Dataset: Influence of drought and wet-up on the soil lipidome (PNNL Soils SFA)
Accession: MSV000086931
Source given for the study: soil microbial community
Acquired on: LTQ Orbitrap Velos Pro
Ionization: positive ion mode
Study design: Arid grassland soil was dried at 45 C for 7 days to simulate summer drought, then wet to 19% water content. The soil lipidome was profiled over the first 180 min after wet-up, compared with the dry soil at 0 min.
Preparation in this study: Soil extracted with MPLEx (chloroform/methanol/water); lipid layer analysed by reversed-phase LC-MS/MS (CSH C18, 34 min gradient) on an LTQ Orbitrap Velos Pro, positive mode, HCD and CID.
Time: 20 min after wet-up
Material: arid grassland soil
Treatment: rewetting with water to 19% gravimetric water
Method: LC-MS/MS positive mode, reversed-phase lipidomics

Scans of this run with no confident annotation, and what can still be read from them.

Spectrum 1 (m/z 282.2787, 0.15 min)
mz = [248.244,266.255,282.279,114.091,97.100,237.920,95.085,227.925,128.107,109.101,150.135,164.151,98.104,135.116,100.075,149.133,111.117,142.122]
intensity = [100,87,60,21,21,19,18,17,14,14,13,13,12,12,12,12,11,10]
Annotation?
Composition C18H36NO+; not identified further. Much of the strong signal is not assigned to this ion.

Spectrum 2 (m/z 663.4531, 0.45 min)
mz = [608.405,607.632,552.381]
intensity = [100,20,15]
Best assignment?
Composition C42H64O4P+; not identified further. A better scan would help confirm this.

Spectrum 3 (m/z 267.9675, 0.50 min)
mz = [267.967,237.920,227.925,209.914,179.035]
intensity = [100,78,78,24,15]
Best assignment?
Reads as inorganic or metal-containing ion. Confidence 0.80.

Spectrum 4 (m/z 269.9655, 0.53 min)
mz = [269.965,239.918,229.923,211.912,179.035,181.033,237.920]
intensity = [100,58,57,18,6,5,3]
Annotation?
Reads as inorganic or metal-containing ion. Confidence 0.80.

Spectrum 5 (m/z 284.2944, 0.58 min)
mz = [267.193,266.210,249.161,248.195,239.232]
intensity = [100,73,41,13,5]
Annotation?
Tentative composition C18H38NO+. Much of the strong signal is not assigned to this ion.

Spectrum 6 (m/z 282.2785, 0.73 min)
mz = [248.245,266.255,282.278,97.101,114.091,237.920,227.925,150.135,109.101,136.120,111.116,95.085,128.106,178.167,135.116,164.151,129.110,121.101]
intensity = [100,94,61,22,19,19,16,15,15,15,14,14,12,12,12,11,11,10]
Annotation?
Composition C18H36NO+; not identified further. Much of the strong signal is not assigned to this ion.

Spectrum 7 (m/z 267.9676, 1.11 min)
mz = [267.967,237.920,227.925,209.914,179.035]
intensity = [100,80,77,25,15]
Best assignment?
Reads as inorganic or metal-containing ion. Confidence 0.80.

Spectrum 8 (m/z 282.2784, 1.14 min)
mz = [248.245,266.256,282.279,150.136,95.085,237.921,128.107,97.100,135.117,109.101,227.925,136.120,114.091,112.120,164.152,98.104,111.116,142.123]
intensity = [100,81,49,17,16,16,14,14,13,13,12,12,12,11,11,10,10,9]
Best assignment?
Composition C18H36NO+; not identified further. Much of the strong signal is not assigned to this ion.

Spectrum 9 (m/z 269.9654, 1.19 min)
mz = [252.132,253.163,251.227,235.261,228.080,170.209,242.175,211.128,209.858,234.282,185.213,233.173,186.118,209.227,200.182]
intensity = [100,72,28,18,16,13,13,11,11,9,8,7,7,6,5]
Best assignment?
Reads as inorganic or metal-containing ion. A better scan would help confirm this. Confidence 0.78.

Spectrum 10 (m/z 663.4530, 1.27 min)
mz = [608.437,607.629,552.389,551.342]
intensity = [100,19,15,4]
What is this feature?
Composition C42H64O4P+; not identified further. A better scan would help confirm this.

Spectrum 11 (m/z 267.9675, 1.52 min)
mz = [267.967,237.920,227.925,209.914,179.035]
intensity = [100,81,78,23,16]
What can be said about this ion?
Reads as inorganic or metal-containing ion. Confidence 0.80.

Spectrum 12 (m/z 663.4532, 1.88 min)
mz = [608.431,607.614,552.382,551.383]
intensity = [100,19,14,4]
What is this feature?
Likely Tris(2,4-di-tert-butylphenyl)phosphate, CC(C)(C)c1ccc(OP(=O)(Oc2ccc(C(C)(C)C)cc2C(C)(C)C)Oc2ccc(C(C)(C)C)cc2C(C)(C)C)c(C(C)(C)C)c1 (C42H63O4P, [M+H]+). Likely class: Organic phosphoric acids and derivatives. A better scan would help confirm this. Confidence 0.77.
Ranked candidates for C42H63O4P [M+H]+: Tris(2,4-di-tert-butylphenyl)phosphate, CC(C)(C)c1ccc(OP(=O)(Oc2ccc(C(C)(C)C)cc2C(C)(C)C)Oc2ccc(C(C)(C)C)cc2C(C)(C)C)c(C(C)(C)C)c1, p=0.77; none of these, p=0.23

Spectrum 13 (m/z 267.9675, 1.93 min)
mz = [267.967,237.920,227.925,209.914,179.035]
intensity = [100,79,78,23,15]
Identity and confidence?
Reads as inorganic or metal-containing ion. Confidence 0.80.

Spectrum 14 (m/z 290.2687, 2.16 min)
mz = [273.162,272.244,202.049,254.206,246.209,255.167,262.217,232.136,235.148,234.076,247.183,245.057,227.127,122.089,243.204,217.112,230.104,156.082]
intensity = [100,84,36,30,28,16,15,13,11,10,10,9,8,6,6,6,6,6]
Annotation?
Tentative composition C16H36NO3+. A better scan would help confirm this. Much of the strong signal is not assigned to this ion.

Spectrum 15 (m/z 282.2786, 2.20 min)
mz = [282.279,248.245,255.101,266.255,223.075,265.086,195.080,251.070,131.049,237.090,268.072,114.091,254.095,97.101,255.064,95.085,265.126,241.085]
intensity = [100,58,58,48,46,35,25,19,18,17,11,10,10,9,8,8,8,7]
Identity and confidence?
Tentative composition C18H36NO+. A better scan would help confirm this. Much of the strong signal is not assigned to this ion.

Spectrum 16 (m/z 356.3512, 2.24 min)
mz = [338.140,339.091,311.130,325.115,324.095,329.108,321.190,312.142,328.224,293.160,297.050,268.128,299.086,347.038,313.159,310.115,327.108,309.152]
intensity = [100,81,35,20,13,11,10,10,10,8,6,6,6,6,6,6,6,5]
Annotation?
Tentative composition C22H46NO2+. Much of the strong signal is not assigned to this ion.

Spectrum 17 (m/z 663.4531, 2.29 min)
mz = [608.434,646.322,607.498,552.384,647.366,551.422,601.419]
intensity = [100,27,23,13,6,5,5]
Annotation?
Likely Tris(2,4-di-tert-butylphenyl)phosphate, CC(C)(C)c1ccc(OP(=O)(Oc2ccc(C(C)(C)C)cc2C(C)(C)C)Oc2ccc(C(C)(C)C)cc2C(C)(C)C)c(C(C)(C)C)c1 (C42H63O4P, [M+H]+). Likely class: Organic phosphoric acids and derivatives. A better scan would help confirm this. Confidence 0.77.
Ranked candidates for C42H63O4P [M+H]+: Tris(2,4-di-tert-butylphenyl)phosphate, CC(C)(C)c1ccc(OP(=O)(Oc2ccc(C(C)(C)C)cc2C(C)(C)C)Oc2ccc(C(C)(C)C)cc2C(C)(C)C)c(C(C)(C)C)c1, p=0.77; none of these, p=0.23

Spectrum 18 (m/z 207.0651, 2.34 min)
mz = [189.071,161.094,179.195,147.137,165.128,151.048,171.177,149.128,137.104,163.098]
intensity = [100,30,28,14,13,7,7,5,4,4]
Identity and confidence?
Tentative composition C11H11O4+. A better scan would help confirm this. Much of the strong signal is not assigned to this ion.

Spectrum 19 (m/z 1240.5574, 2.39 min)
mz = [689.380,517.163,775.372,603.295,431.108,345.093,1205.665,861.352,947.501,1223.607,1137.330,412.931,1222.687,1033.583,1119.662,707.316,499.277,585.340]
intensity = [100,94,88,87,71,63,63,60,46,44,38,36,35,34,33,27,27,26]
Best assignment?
Composition C56H90NO29+; not identified further. A better scan would help confirm this.

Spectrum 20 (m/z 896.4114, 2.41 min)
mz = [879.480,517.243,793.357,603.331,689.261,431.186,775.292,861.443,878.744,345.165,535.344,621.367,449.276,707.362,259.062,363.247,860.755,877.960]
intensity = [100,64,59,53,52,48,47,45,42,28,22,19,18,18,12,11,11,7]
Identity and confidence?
Tentative composition C40H66NO21+. A better scan would help confirm this.

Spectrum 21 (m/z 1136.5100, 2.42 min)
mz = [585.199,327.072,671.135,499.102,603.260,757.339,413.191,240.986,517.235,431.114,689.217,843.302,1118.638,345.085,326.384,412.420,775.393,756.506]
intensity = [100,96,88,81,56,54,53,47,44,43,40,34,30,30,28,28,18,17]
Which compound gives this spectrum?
Tentative composition C52H82NO26+. Another ion of the same compound would help confirm this.

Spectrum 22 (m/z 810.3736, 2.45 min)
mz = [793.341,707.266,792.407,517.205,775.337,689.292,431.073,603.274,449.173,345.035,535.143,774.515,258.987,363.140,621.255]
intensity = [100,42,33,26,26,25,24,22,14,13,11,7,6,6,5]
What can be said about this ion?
Precursor loses H2O + NH3 to 775.337. Tentative composition C36H60NO19+. A better scan would help confirm this.

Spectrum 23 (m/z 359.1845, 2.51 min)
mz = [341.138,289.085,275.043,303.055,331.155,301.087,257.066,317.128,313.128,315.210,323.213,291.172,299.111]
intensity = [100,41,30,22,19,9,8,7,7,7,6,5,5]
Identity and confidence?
Composition C21H27O5+; not identified further. A better scan would help confirm this. Much of the strong signal is not assigned to this ion.

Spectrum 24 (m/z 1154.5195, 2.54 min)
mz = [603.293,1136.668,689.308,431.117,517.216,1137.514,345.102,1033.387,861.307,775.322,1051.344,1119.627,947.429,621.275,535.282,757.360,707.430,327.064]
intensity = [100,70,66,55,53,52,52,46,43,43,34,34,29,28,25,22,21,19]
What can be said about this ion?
Tentative composition C52H84NO27+. Another ion of the same compound would help confirm this. Confidence 0.82.

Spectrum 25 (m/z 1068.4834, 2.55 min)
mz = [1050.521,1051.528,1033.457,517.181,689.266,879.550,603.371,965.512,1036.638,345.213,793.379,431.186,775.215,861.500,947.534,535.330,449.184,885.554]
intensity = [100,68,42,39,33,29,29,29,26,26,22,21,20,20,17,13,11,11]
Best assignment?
Tentative composition C48H78NO25+. A better scan would help confirm this.
